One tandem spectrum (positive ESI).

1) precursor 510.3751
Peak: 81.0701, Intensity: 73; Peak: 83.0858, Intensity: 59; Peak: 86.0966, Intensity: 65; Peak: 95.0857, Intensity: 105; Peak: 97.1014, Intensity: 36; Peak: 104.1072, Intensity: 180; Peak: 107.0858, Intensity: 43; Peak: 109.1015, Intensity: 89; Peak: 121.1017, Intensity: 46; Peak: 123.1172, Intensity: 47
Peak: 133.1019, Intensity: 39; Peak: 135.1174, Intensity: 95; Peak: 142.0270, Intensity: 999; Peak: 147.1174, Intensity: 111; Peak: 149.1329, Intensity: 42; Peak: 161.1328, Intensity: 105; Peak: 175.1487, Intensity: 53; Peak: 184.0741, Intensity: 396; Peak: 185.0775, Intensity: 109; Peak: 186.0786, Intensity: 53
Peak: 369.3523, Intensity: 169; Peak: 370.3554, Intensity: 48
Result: Low-mass fragments fit 161.1328 C12H17+, 147.1174 C11H15+, 135.1174 C10H15+, 109.1015 C8H13+, 104.1072 C5H14NO+, 95.0857 C7H11+, 86.0966 C5H12N+, 83.0858 C6H11+, 81.0701 C6H9+. Possible markers: 104.1072 (choline). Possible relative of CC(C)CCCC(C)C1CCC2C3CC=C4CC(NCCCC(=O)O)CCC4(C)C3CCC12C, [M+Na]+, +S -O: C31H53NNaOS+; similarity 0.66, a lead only. RT = 300 s

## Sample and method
Organism or sample type: Mus musculus
MS platform: Q-Exactive
Study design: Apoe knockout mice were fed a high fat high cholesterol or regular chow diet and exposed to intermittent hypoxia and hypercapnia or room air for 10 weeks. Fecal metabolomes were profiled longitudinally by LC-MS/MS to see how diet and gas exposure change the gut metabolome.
Run details: material: feces; genotype: Apoe knockout
Data set: ApoEKO IHC mousegut
Repository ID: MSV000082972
